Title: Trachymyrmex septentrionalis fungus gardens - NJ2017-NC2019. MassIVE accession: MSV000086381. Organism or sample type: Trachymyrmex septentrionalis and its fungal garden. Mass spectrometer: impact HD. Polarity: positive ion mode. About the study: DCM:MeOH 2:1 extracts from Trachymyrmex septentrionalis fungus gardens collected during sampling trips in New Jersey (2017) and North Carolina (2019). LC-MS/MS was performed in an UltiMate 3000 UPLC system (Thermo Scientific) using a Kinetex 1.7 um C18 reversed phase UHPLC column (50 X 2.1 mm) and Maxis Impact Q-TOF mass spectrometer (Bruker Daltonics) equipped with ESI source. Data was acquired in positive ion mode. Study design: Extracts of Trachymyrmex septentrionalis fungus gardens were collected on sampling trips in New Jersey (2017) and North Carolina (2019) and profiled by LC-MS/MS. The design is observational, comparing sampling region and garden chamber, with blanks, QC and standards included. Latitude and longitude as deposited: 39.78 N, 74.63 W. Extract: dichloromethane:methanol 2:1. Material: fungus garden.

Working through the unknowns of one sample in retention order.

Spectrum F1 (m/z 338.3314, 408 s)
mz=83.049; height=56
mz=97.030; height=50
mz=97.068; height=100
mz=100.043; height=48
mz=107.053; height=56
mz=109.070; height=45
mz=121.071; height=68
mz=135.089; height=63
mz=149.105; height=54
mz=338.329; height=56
By mass alone: 83.049 C5H7O+. Formula: undetermined. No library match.

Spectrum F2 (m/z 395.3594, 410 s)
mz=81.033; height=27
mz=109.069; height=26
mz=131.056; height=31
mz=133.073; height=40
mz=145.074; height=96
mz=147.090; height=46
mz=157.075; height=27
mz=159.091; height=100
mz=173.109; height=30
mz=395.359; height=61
By mass alone: 159.091 C10H11N2+. Often a marker: 159.091 (tryptophan immonium); isomers are possible. Formula: undetermined. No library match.

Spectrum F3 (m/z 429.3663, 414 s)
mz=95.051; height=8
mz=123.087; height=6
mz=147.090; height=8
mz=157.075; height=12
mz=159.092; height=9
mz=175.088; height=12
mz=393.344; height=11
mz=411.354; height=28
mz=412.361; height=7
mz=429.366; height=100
Neutral losses: H2O to 411.354, 2 H2O to 393.344. By mass alone: 159.092 C10H11N2+. Often a marker: 159.092 (tryptophan immonium); isomers are possible. Formula: undetermined. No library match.

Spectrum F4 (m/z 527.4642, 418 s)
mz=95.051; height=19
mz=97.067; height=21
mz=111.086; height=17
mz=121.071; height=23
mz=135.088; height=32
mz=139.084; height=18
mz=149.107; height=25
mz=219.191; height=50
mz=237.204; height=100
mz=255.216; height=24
By mass alone: 149.107 C9H13N2+. Formula: undetermined. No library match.

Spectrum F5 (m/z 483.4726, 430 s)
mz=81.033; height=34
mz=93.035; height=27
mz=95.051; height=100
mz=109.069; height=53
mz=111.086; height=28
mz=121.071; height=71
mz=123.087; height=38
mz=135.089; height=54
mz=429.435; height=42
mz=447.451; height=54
Neutral losses: 2 H2O to 447.451. Formula: undetermined. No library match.

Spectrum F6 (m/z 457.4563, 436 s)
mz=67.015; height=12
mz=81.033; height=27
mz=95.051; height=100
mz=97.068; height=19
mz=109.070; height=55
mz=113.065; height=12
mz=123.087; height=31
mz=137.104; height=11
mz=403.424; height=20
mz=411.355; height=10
Neutral losses: 3 H2O to 403.424. Formula: undetermined. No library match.

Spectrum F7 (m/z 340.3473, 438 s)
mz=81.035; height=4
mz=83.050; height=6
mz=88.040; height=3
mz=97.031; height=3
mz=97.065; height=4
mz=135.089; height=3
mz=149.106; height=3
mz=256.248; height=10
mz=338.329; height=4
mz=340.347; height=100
By mass alone: 97.065 C6H9O+, 83.050 C5H7O+. Formula: undetermined. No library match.

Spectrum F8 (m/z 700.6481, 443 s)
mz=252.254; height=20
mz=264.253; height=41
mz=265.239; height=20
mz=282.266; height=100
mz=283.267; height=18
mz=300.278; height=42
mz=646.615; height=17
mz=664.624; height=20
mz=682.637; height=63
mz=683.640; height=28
Tentative composition C42H86NO6+. This scan alone may not settle the call. Much of the strong signal is not assigned to this ion.

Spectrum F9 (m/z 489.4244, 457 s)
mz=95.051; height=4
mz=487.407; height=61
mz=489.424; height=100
Formula candidates: C31H57N2S+ 0.08. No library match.

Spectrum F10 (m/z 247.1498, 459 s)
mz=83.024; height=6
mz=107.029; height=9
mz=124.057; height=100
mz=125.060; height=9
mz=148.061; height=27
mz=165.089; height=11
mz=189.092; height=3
Formula: undetermined. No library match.

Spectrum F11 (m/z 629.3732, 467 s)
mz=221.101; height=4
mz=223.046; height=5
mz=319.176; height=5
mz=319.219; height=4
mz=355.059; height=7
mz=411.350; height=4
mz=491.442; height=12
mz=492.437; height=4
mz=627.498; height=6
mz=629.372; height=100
Tentative composition C38H55NaO4P+. This ion alone may not settle the call.

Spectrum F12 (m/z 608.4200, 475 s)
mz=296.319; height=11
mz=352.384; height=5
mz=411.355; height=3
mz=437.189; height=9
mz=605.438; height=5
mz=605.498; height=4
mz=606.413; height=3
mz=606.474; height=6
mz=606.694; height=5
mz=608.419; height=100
Tentative composition C36H60NNaO3P+. This ion alone may not settle the call.

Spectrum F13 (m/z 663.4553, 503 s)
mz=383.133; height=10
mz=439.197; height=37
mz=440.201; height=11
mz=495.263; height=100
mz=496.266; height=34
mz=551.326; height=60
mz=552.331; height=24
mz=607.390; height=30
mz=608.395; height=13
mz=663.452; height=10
Composition C42H64O4P+; not identified further. This scan alone may not settle the call.

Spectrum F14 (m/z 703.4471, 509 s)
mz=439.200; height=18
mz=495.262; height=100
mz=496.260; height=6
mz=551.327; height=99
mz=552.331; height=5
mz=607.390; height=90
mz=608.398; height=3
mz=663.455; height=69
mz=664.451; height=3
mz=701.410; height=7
Tentative composition C42H65NaO5P+. Confidence 0.87.
Assigned peaks: 439.200 C24H33NaO4P+; 495.262 C28H41NaO4P+; 663.455 C42H64O4P+ (loss of HNaO)

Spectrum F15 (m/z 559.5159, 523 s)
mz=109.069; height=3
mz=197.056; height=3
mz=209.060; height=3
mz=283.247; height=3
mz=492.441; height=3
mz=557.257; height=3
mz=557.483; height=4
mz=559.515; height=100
Reads as inorganic or metal-containing ion. This scan alone may not settle the call. Confidence 0.76.

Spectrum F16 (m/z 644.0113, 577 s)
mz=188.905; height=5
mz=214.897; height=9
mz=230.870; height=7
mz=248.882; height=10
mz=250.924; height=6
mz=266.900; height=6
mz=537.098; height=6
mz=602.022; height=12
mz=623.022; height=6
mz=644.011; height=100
Reads as inorganic or metal-containing ion. Confidence 0.65.
